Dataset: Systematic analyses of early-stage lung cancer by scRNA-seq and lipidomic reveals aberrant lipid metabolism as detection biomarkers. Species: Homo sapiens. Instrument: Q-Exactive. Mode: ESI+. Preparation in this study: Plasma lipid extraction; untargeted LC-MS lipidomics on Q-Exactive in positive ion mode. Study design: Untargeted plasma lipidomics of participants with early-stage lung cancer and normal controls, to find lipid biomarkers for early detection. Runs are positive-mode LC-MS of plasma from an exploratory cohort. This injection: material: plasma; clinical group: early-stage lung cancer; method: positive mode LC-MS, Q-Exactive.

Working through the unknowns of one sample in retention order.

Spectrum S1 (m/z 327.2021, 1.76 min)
1. 59.0499(9%) [C3H7O+]
2. 59.0613(43%)
3. 60.0563(12%)
4. 70.0658(5%)
5. 73.0292(4%)
6. 73.0654(2%)
7. 74.0972(4%)
8. 85.0292(3%)
9. 87.0448(4%)
10. 88.1128(38%)
11. 89.0605(100%) [C4H9O2+ from *CCOCCO]
12. 98.0971(4%)
13. 102.1284(5%)
14. 103.0391(2%)
15. 103.0761(8%) [C5H11O2+]
16. 117.0552(18%) [C5H9O3+]
17. 117.0916(2%)
18. 133.0864(61%) [C6H13O3+ from *CCOCCOCCO]
19. 170.1543(8%)
20. 177.1123(19%) [C8H17O4+ from *CCOCCOCCOCCO]
21. 187.0607(2%)
22. 241.0866(2%)
23. 285.0505(2%)
24. 311.1727(7%) [C13H27O8+ loss of CH4]
25. 327.2037(22%) [C14H31O8+ precursor]
ID: Best structure, with high confidence: heptaethylene glycol, OCCOCCOCCOCCOCCOCCOCCO (C14H30O8, [M+H]+). This scan alone may not settle the call. Confidence 0.93.
Candidates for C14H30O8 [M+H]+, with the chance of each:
heptaethylene glycol, OCCOCCOCCOCCOCCOCCOCCO: 93%
not listed: 7%

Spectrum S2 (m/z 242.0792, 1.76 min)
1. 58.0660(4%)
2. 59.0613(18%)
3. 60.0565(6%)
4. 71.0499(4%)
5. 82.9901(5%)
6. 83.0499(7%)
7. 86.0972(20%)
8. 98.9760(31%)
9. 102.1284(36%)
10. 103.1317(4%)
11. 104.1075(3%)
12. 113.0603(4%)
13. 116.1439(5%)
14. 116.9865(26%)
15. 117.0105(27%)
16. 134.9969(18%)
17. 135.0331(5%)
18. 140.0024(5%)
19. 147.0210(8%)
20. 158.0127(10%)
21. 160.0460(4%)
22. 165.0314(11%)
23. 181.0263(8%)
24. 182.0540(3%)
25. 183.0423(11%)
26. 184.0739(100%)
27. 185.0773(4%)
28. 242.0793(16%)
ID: Small ions: 102.1284 C6H16N+, 86.0972 C5H12N+, 59.0613 C2H7N2+.

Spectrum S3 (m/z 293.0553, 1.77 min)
1. 71.0500(20%) [C4H7O+]
2. 78.9951(4%)
3. 83.0499(23%) [C5H7O+]
4. 97.0056(100%) [CH6O3P+]
5. 101.0604(13%) [C5H9O2+]
6. 117.0105(9%)
7. 119.0708(16%) [C5H11O3+]
8. 137.0814(2%)
9. 147.0210(3%)
10. 149.0366(8%) [C5H10O3P+]
11. 165.0316(6%) [C5H10O4P+]
12. 167.0471(8%) [C5H12O4P+]
13. 183.0427(2%)
14. 197.0579(32%) [C6H14O5P+ loss of CH5O3P]
15. 215.0683(36%)
16. 243.0185(9%) [C6H13O6P2+ loss of CH6O2]
17. 293.0556(3%) [C7H19O8P2+ precursor]
ID: Likely formula C7H18O8P2 ([M+H]+, ion C7H19O8P2+). Class: Organic phosphonic acids and derivatives. This scan alone may not settle the call. Confidence 0.88.
Candidates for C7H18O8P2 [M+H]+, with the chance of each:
CP(=O)(O)OCC(CO)(CO)COP(C)(=O)O: 37%
not listed: 63%

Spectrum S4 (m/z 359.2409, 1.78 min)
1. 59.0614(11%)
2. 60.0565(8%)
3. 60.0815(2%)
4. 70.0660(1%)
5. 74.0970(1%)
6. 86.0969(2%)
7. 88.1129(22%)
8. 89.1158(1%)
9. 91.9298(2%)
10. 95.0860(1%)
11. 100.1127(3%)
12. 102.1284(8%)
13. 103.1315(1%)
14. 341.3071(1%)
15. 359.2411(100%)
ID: Formula candidates: C15H31N6O4+ (85% of fragment height). Small ions: 102.1284 C6H16N+, 100.1127 C6H14N+, 88.1129 C5H14N+, 86.0969 C5H12N+, 60.0815 C3H10N+, 59.0614 C2H7N2+.

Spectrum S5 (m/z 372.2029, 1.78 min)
1. 59.0613(100%)
2. 60.0567(21%)
3. 73.0291(13%) [C3H5O2+]
4. 74.0972(28%)
5. 85.0291(15%) [C4H5O2+]
6. 88.1129(85%)
7. 89.0605(38%) [C4H9O2+]
8. 91.9293(5%)
9. 95.0132(11%) [C5H3O2+]
10. 95.0497(16%) [C6H7O+]
11. 99.0449(5%) [C5H7O2+]
12. 101.0604(15%) [C5H9O2+]
13. 102.1284(73%)
14. 111.0447(13%) [C6H7O2+]
15. 117.0551(23%) [C5H9O3+]
16. 129.0548(17%) [C6H9O3+]
17. 133.0863(17%) [C6H13O3+]
18. 137.0967(34%) [C9H13O+]
19. 141.0188(49%) [C6H5O4+]
20. 147.0657(11%) [C6H11O4+]
21. 149.0965(10%) [C10H13O+]
22. 158.0457(5%) [C6H8NO4+]
23. 179.1435(40%) [C12H19O+]
24. 185.0969(5%) [C13H13O+]
25. 191.1432(10%) [C13H19O+]
26. 194.0664(34%) [C6H12NO6+]
27. 319.1545(6%) [C18H23O5+ loss of 2 H2O + NH3]
28. 355.1958(13%)
ID: Best ion formula, uncertain: C18H30NO7+. Confidence 0.68.

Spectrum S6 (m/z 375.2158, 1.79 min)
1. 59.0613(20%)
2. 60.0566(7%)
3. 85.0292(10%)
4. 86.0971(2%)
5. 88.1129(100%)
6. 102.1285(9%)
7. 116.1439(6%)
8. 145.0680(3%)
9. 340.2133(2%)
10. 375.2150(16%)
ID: The ion is C22H31O5+. This scan alone may not settle the call. Much of the strong signal is not assigned to this ion.

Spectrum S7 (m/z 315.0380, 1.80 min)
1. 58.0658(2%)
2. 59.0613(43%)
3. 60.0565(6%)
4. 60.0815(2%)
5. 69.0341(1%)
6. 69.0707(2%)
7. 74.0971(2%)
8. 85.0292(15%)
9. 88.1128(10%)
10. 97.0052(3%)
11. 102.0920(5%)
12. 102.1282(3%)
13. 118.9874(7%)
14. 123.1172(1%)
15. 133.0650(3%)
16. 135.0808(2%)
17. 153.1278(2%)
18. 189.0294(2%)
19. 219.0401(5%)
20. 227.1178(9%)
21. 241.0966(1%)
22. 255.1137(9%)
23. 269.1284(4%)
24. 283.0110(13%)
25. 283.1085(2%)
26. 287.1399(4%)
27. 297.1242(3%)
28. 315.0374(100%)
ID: Best ion formula, uncertain: C7H18NaO8P2+. This scan alone may not settle the call.

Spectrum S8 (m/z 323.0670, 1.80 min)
1. 59.0613(14%)
2. 60.0565(2%)
3. 71.0500(12%) [C4H7O+]
4. 74.0971(3%)
5. 83.0499(23%) [C5H7O+]
6. 84.0532(5%)
7. 88.1128(13%)
8. 89.0601(3%)
9. 97.0055(35%) [CH6O3P+]
10. 101.0606(5%) [C5H9O2+]
11. 113.0002(4%)
12. 117.0105(5%)
13. 127.0159(100%) [C2H8O4P+]
14. 149.0366(4%) [C5H10O3P+]
15. 165.0315(4%) [C5H10O4P+]
16. 167.0475(5%) [C5H12O4P+]
17. 179.0470(4%) [C6H12O4P+]
18. 195.0421(7%) [C6H12O5P+]
19. 196.0452(10%)
20. 197.0590(19%) [C6H14O5P+]
21. 227.0682(13%) [C7H16O6P+ loss of CH5O3P]
22. 233.0448(4%)
23. 245.0786(19%)
24. 273.0295(4%)
25. 283.0117(10%)
26. 291.0411(3%)
27. 323.0622(5%)
ID: Best ion formula, uncertain: C8H21O9P2+. Confidence 0.63.

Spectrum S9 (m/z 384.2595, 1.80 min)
1. 57.0707(6%) [C4H9+]
2. 59.0502(17%) [C3H7O+]
3. 59.0613(82%)
4. 60.0564(10%)
5. 67.0550(7%) [C5H7+]
6. 71.0864(8%) [C5H11+]
7. 85.0656(31%) [C5H9O+]
8. 87.0448(62%) [C4H7O2+]
9. 88.1128(51%)
10. 89.0605(100%) [C4H9O2+]
11. 91.9326(7%)
12. 101.0604(10%) [C5H9O2+]
13. 102.1284(34%)
14. 103.0760(40%) [C5H11O2+]
15. 111.0443(16%) [C6H7O2+]
16. 129.0551(9%) [C6H9O3+]
17. 129.0916(24%) [C7H13O2+]
18. 133.0650(7%) [C9H9O+]
19. 133.0863(48%) [C6H13O3+]
20. 173.1178(16%) [C9H17O3+]
21. 177.1123(14%) [C8H17O4+]
22. 179.1065(7%) [C11H15O2+]
23. 185.1176(7%) [C10H17O3+]
24. 191.1073(13%) [C12H15O2+]
25. 209.1173(7%) [C12H17O3+]
26. 367.2329(70%) [C17H35O8+ loss of NH3]
27. 368.2369(9%)
28. 384.2604(10%) [C17H38NO8+ precursor]
ID: Best ion formula, uncertain: C17H38NO8+. Confidence 0.87.

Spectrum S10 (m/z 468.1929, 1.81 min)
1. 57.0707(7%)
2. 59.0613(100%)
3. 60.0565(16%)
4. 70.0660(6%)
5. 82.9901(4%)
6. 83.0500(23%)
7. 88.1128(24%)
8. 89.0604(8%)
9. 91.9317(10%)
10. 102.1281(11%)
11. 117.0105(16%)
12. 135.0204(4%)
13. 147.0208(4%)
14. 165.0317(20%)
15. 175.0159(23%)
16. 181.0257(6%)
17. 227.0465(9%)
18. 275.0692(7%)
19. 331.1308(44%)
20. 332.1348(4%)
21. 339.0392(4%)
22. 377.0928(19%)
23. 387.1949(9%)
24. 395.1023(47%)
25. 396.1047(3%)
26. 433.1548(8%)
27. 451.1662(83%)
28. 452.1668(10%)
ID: Formula candidates: C20H30N5O6S+ (93% of fragment height). Mass differences fit NH3 to 451.1662. Small ions: 102.1281 C6H16N+, 89.0604 C4H9O2+, 88.1128 C5H14N+, 70.0660 C4H8N+, 59.0613 C2H7N2+, 57.0707 C4H9+.

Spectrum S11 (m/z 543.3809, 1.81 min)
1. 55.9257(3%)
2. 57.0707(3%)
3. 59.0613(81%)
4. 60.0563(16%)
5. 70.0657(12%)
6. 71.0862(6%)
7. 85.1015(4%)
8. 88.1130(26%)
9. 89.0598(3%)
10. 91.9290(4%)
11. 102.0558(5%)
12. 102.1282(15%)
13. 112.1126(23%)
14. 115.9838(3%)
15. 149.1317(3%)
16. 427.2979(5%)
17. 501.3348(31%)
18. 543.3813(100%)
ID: Formula candidates: C32H51N2O5+ (87% of fragment height). Mass differences fit C3H6 to 501.3348. Small ions: 112.1126 C7H14N+, 102.1282 C6H16N+, 102.0558 C4H8NO2+, 88.1130 C5H14N+, 85.1015 C6H13+, 71.0862 C5H11+, 70.0657 C4H8N+, 59.0613 C2H7N2+.

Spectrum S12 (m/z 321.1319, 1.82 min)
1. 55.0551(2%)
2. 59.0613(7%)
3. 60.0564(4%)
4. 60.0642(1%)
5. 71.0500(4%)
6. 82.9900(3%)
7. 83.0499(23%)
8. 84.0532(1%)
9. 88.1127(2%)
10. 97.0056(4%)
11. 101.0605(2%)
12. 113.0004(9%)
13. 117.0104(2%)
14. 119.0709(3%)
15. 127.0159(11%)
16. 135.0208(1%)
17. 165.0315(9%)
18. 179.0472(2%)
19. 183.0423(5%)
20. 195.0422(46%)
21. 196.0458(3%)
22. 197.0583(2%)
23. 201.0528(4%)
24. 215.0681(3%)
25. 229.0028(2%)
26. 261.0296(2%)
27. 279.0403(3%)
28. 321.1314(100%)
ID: Small ions: 119.0709 C5H11O3+, 59.0613 C2H7N2+.

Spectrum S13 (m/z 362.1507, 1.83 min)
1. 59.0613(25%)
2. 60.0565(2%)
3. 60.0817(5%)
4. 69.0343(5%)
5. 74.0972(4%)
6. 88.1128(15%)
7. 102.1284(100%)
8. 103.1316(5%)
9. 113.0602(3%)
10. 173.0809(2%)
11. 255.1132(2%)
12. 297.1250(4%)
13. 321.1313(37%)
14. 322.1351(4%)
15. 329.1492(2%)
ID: Small ions: 102.1284 C6H16N+, 88.1128 C5H14N+, 59.0613 C2H7N2+.

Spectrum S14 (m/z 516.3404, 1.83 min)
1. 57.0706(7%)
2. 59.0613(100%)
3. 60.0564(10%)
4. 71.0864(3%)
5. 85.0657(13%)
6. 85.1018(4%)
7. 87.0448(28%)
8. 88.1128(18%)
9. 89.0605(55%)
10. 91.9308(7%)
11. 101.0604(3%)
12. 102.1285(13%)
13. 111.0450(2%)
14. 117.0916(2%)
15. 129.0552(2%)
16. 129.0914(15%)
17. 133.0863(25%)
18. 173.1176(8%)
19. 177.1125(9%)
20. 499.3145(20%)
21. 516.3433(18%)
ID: Formula candidates: C24H46N5O7+ (96% of fragment height). Mass differences fit NH3 to 499.3145. Small ions: 102.1285 C6H16N+, 89.0605 C4H9O2+, 88.1128 C5H14N+, 87.0448 C4H7O2+, 59.0613 C2H7N2+, 57.0706 C4H9+. Commonly read as 89.0605 (polyethylene glycol unit), though other structures fit.

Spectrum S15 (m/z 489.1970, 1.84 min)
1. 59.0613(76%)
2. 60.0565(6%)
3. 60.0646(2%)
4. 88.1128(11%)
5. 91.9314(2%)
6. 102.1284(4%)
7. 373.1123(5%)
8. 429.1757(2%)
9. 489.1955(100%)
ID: The ion is C20H34NaO12+. This ion alone may not settle the call.

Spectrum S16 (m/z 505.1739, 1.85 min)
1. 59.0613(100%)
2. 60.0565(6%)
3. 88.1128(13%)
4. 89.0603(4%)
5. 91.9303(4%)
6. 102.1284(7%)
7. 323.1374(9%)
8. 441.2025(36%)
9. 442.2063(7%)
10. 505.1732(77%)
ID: Small ions: 102.1284 C6H16N+, 88.1128 C5H14N+, 59.0613 C2H7N2+.

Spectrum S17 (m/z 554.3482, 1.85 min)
1. 59.0613(68%)
2. 60.0564(5%)
3. 60.0816(6%) [C3H10N+]
4. 69.0344(6%) [C4H5O+]
5. 73.0291(2%)
6. 86.0972(26%) [C5H12N+]
7. 88.1128(10%) [C5H14N+]
8. 89.0602(4%)
9. 91.9301(5%)
10. 102.1284(11%) [C6H16N+]
11. 104.1076(54%) [C5H14NO+]
12. 109.0285(3%)
13. 125.0004(10%) [C2H6O4P+]
14. 184.0738(100%)
15. 518.3261(14%) [C26H49NO7P+ loss of 2 H2O]
16. 536.3358(26%) [C26H51NO8P+ loss of H2O]
17. 537.3417(7%)
18. 554.3459(7%) [C26H53NO9P+ precursor]
ID: A weak lead: PC 18:0;O, C26H52NO9P, [M+H]+. Confidence 0.53.

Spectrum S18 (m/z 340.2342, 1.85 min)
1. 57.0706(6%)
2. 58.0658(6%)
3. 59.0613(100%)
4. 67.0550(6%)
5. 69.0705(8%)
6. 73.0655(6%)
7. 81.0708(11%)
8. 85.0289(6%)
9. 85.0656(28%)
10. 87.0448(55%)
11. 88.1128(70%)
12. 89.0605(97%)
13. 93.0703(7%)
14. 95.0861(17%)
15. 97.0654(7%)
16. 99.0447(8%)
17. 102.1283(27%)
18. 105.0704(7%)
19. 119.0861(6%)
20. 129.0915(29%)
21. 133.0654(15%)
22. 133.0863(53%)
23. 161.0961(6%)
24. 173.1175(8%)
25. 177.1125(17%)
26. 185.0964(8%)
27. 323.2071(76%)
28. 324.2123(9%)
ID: Small ions: 119.0861 C9H11+, 105.0704 C8H9+, 102.1283 C6H16N+, 95.0861 C7H11+, 93.0703 C7H9+, 89.0605 C4H9O2+, 88.1128 C5H14N+, 87.0448 C4H7O2+, 85.0289 C4H5O2+, 81.0708 C6H9+, 69.0705 C5H9+, 67.0550 C5H7+, 59.0613 C2H7N2+, 58.0658 C3H8N+, 57.0706 C4H9+. Commonly read as 89.0605 (polyethylene glycol unit), though other structures fit.

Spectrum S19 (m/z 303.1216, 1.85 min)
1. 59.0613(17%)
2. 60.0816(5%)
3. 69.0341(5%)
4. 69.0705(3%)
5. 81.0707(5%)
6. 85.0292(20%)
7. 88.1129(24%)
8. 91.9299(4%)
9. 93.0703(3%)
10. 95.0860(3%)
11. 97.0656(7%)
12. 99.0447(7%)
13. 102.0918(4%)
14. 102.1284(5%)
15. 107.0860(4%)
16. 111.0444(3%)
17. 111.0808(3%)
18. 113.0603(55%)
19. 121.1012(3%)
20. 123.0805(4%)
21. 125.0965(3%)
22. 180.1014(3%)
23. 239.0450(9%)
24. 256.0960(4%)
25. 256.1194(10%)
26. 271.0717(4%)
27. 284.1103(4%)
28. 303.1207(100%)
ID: Small ions: 107.0860 C8H11+, 102.1284 C6H16N+, 95.0860 C7H11+, 93.0703 C7H9+, 88.1129 C5H14N+, 85.0292 C4H5O2+, 81.0707 C6H9+, 69.0705 C5H9+, 60.0816 C3H10N+, 59.0613 C2H7N2+. Commonly read as 85.0292 (the acylcarnitine marker), though other structures fit.
